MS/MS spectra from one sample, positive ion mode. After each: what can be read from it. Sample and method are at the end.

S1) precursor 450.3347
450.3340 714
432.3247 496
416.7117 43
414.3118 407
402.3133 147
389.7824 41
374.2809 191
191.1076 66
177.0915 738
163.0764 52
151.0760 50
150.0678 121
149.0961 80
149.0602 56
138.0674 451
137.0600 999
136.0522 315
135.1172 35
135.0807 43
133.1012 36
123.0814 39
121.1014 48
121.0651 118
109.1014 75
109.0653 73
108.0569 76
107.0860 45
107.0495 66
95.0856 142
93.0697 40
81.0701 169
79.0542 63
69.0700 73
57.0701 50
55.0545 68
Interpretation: Precursor loses H2O to 432.3247. Low-mass fragments fit 149.0961 C10H13O+, 121.0651 C8H9O+, 109.1014 C8H13+, 109.0653 C7H9O+, 107.0495 C7H7O+, 95.0856 C7H11+, 81.0701 C6H9+, 79.0542 C6H7+, 69.0700 C5H9+, 57.0701 C4H9+, 55.0545 C4H7+. Ranked ion formulas (unconfirmed): C23H49NO5P+ 0.43. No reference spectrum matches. It comes off at 7.7 min.

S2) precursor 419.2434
419.2445 77 precursor
247.3094 53
231.1022 114 C14H15O3+
197.0812 999 C10H13O4+
182.0563 63
154.0631 81
151.0754 106 C9H11O2+
149.0236 391 C8H5O3+
133.1015 90 C10H13+
127.1488 56 C9H19+
123.1165 67 C9H15+
109.1012 87 C8H13+
107.0860 59 C8H11+
105.0702 87 C8H9+
95.0857 238 C7H11+
93.0700 108 C7H9+
85.1014 248 C6H13+
81.0700 242 C6H9+
71.0857 579 C5H11+
69.0701 53 C5H9+
67.0544 117 C5H7+
57.0702 305 C4H9+
55.0546 95 C4H7+
Interpretation: Best ion formula, uncertain: C24H35O6+. It comes off at 7.7 min.

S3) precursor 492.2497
492.2494 999 precursor
449.2072 428 C19H39KO7P+ (loss of C2H5N)
439.3530 103
350.1229 42
289.1483 50
215.1800 51 C16H23+
177.1641 165 C13H21+
173.1330 61 C13H17+
161.9713 60 C2H6KNO3P+
159.1168 56 C12H15+
145.1002 46
133.1014 102 C10H13+
125.0002 61
121.1013 114 C9H13+
119.0855 75 C9H11+
109.1012 73 C8H13+
107.0856 103 C8H11+
105.0701 46 C8H9+
104.1068 87 C5H14NO+
95.0855 83 C7H11+
93.0700 71 C7H9+
91.0540 43 C7H7+
81.0700 81 C6H9+
74.0836 43
69.0699 72 C5H9+
62.0555 38
55.0545 55 C4H7+
Interpretation: Probably LPE 16:0, C21H44NO7P, as [M+K]+. This ion alone may not settle the call. It comes off at 7.7 min.

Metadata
Source: Mus musculus
Instrument: Q Exactive
Data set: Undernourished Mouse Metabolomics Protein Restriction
